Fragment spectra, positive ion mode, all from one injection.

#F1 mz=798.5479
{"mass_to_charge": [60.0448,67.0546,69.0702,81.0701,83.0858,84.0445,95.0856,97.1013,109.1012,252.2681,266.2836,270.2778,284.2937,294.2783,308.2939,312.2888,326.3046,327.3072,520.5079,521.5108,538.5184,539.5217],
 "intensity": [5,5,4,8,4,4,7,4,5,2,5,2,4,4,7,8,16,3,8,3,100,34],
 "ion": ["C2H6NO+","C5H7+","","C6H9+","C6H11+","","C7H11+","","C8H13+","","C18H36N+","","","C19H36NO+","C20H38NO+","C19H38NO2+","C20H40NO2+","","C34H66NO2+","","C34H68NO3+",""]}
A weak lead: PI-Cer 34:0;O3, C40H80NO12P, [M+H]+. (p = 0.61). Collision energy 28.

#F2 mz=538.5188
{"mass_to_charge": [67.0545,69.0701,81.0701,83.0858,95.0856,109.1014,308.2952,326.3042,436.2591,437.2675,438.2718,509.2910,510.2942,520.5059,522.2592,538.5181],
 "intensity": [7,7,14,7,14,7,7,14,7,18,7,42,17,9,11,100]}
Best ion formula, uncertain: C34H68NO3+. Collision energy 28.

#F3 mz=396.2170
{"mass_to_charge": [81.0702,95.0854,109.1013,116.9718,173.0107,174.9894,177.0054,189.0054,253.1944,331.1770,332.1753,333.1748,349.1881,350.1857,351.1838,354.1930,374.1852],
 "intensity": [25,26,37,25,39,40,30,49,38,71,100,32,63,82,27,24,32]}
By mass alone: 109.1013 C8H13+, 95.0854 C7H11+, 81.0702 C6H9+. Collision energy 28.

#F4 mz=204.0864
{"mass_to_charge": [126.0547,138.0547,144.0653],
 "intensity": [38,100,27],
 "ion": ["C6H8NO2+","C7H8NO2+","C6H10NO3+"]}
Ion formula C8H14NO5+; adduct and structure open. (p = 1.00). Collision energy 28.
Possible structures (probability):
- N-acetylglucosamine, CC(=O)NC1C(O)OC(CO)C(O)C1O as [M+H-H2O]+ 0.30
- 2-Acetamidoglucal, CC(=O)NC1=COC(CO)C(O)C1O as [M+H]+ 0.04
- N-Acetyl-D-Mannosamine, CC(=O)NC(C=O)C(O)C(O)C(O)CO as [M+H-H2O]+ 0.03
- other 0.63

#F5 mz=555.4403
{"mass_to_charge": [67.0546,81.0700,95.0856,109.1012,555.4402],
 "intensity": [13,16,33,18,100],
 "ion": ["C5H7+","C6H9+","C7H11+","C8H13+","precursor"]}
Best ion formula, uncertain: C36H59O4+. (p = 0.51). Collision energy 28.

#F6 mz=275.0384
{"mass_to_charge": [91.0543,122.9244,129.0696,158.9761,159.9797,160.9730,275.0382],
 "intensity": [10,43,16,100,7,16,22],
 "ion": ["C7H7+","","C10H9+","C7H5Cl2+","","","precursor"]}
Best ion formula, uncertain: C16H13Cl2+. (p = 0.80). Collision energy 28.

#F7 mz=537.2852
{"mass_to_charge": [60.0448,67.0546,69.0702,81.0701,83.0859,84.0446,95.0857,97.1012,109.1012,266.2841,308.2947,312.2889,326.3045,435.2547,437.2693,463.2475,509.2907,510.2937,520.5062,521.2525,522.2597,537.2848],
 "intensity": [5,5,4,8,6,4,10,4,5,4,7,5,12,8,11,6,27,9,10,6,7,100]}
Mass differences fit CO to 509.2907. By mass alone: 109.1012 C8H13+, 97.1012 C7H13+, 95.0857 C7H11+, 84.0446 C4H6NO+, 83.0859 C6H11+, 81.0701 C6H9+, 69.0702 C5H9+, 67.0546 C5H7+, 60.0448 C2H6NO+. Collision energy 28.

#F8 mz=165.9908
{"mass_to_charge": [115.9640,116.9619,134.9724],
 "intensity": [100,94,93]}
Reads as inorganic or metal-containing ion. (p = 0.80). Collision energy 28.

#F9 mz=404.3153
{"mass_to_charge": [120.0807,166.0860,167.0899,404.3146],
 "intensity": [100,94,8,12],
 "ion": ["C8H10N+","C9H12NO2+","","precursor"]}
[M+H]+ of C25H41NO3; probably Phe-C16:0, CCCCCCCCCCCCCCCC(=O)NC(Cc1ccccc1)C(=O)O or a near isomer. Class: Carboxylic acids and derivatives. (p = 0.89). Collision energy 28.
Possible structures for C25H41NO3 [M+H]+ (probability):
- Phe-C16:0, CCCCCCCCCCCCCCCC(=O)NC(Cc1ccccc1)C(=O)O 0.89
- other 0.11

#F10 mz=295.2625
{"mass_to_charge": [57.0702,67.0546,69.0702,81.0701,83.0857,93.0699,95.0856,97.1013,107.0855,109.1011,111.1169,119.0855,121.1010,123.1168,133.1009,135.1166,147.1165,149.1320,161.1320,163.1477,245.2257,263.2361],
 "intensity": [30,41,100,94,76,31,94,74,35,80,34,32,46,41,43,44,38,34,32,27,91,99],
 "ion": ["C4H9+","C5H7+","C5H9+","C6H9+","C6H11+","C7H9+","C7H11+","C7H13+","C8H11+","C8H13+","C8H15+","C9H11+","C9H13+","C9H15+","C10H13+","C10H15+","C11H15+","C11H17+","C12H17+","C12H19+","C18H29+","C18H31O+"]}
A weak lead: FA 18:1;O methyl ester, C19H36O3, [M+H-H2O]+. (p = 0.65). Collision energy 28.

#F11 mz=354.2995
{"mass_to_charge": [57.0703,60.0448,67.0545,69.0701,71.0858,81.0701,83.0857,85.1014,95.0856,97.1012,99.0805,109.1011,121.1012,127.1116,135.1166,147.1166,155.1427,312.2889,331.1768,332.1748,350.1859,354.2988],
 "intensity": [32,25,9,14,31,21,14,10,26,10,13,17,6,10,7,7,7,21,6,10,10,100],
 "ion": ["C4H9+","C2H6NO+","C5H7+","C5H9+","C5H11+","C6H9+","C6H11+","C6H13+","C7H11+","C7H13+","C6H11O+","C8H13+","C9H13+","C8H15O+","C10H15+","C11H15+","C10H19O+","C19H38NO2+","","","","precursor"]}
Likely formula C21H39NO3 ([M+H]+, ion C21H40NO3+). Class: Fatty Acyls. (p = 0.72). Collision energy 28.
Possible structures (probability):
- methyl 10-acetamido-9-hydroxyoctadecanoate, CCCCCCCCC(NC(C)=O)C(O)CCCCCCCC(=O)OC as [M+H-H2O]+ 0.18
- CCCCCCCCC1N=C(C)OC1CCCCCCCC(=O)OC as [M+H]+ 0.08
- methyl 8-[(2S,3R)-1-acetyl-3-octylaziridin-2-yl]octanoate, CCCCCCCCC1C(CCCCCCCC(=O)OC)N1C(C)=O as [M+H]+ 0.07
- CCCCCCCCC1OC(C)=NC1CCCCCCCC(=O)OC as [M+H]+ 0.06
- other 0.61

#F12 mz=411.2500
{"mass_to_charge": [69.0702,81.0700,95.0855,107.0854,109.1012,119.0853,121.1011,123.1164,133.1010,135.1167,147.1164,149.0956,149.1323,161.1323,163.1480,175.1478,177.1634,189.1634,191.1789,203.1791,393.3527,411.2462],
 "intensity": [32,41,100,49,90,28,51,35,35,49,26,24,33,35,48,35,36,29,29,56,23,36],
 "ion": ["C5H9+","C6H9+","C7H11+","C8H11+","C8H13+","C9H11+","C9H13+","C9H15+","C10H13+","C10H15+","C11H15+","C10H13O+","C11H17+","C12H17+","C12H19+","C13H19+","C13H21+","C14H21+","C14H23+","C15H23+","","precursor"]}
Best ion formula, uncertain: C24H36NaO4+. (p = 0.74). Collision energy 28.

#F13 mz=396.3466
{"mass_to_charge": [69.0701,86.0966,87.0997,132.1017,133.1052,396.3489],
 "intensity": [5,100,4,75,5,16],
 "ion": ["C5H9+","C5H12N+","","C6H14NO2+","","precursor"]}
Likely formula C24H45NO3 ([M+H]+, ion C24H46NO3+). Class: Carboxylic acids and derivatives. (p = 0.98). Collision energy 28.

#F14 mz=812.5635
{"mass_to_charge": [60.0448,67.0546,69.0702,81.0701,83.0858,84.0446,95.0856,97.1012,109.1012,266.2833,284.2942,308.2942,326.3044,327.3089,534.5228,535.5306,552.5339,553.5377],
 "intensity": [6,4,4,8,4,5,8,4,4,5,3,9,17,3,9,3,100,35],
 "ion": ["C2H6NO+","C5H7+","C5H9+","C6H9+","","C4H6NO+","C7H11+","","C8H13+","C18H36N+","","C20H38NO+","C20H40NO2+","","C35H68NO2+","","C35H70NO3+",""]}
A weak lead: PI-Cer 35:0;O3, C41H82NO12P, [M+H]+. (p = 0.55). Collision energy 28.

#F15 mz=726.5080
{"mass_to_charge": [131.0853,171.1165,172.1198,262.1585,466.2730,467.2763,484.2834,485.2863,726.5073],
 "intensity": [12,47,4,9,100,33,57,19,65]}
By mass alone: 171.1165 C13H15+, 131.0853 C10H11+. Collision energy 28.

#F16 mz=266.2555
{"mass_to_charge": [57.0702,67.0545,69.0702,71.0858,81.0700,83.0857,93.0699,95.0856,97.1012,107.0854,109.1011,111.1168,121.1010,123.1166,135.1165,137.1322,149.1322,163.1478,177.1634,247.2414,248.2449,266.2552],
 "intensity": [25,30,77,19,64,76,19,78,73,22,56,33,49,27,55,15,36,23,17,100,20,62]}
Probably FA 18:1, C18H34O2, as [M+H-H2O]+. The selected precursor is its M+1 isotope peak. (p = 0.87). Collision energy 28.

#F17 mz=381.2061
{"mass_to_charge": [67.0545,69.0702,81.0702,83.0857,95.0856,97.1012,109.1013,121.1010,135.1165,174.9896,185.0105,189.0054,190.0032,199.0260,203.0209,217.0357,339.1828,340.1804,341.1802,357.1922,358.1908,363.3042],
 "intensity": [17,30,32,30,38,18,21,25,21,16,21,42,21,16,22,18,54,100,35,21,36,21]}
By mass alone: 135.1165 C10H15+, 121.1010 C9H13+, 109.1013 C8H13+, 97.1012 C7H13+, 95.0856 C7H11+, 83.0857 C6H11+, 81.0702 C6H9+, 69.0702 C5H9+, 67.0545 C5H7+. Collision energy 28.

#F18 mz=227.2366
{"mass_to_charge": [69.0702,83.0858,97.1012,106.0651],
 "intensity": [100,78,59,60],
 "ion": ["C5H9+","C6H11+","C7H13+",""]}
Likely formula C15H30O ([M+H]+, ion C15H31O+). (p = 0.87). Collision energy 28.

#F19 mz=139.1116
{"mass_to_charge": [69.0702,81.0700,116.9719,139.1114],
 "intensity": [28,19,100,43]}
Best ion formula, uncertain: C9H15O+. Much of the strong signal is not assigned to this ion. Collision energy 28.

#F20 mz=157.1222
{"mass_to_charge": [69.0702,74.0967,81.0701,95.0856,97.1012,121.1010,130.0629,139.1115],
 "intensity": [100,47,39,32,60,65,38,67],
 "ion": ["C5H9+","","C6H9+","C7H11+","C7H13+","C9H13+","","C9H15O+"]}
Tentatively Delta-nonalactone, CCCCC1CCCC(=O)O1 (C9H16O2, [M+H]+). Class: Lactones. (p = 0.64). Collision energy 28.
Possible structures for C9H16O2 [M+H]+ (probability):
- Delta-nonalactone, CCCCC1CCCC(=O)O1 0.64
- 3-Methyl-4-octanolide, CCCCC1OC(=O)CC1C 0.06
- other 0.30

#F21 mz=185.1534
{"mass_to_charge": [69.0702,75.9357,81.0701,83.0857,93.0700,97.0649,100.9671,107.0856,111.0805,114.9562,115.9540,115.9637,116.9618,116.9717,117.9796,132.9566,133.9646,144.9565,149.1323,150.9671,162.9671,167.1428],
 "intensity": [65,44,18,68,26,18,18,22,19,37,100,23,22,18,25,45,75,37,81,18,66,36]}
Ion formula C11H21O2+; adduct and structure open. Much of the strong signal is not assigned to this ion. Collision energy 28.

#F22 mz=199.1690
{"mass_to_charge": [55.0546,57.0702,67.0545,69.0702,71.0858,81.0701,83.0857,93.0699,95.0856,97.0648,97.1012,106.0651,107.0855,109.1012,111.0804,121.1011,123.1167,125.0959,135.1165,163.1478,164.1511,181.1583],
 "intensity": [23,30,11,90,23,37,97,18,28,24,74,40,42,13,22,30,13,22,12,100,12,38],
 "ion": ["C4H7+","C4H9+","C5H7+","C5H9+","C5H11+","C6H9+","C6H11+","C7H9+","C7H11+","C6H9O+","C7H13+","","C8H11+","C8H13+","C7H11O+","C9H13+","C9H15+","C8H13O+","C10H15+","C12H19+","","C12H21O+"]}
Tentatively 5-Dodecanolide, CCCCCCCC1CCCC(=O)O1 (C12H22O2, [M+H]+). Class: Lactones. (p = 0.68). Collision energy 28.
Possible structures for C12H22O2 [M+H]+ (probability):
- 5-Dodecanolide, CCCCCCCC1CCCC(=O)O1 0.68
- gamma-Dodecalactone, CCCCCCCCC1CCC(=O)O1 0.05
- 7-Hexyloxepan-2-one, CCCCCCC1CCCCC(=O)O1 0.05
- other 0.22
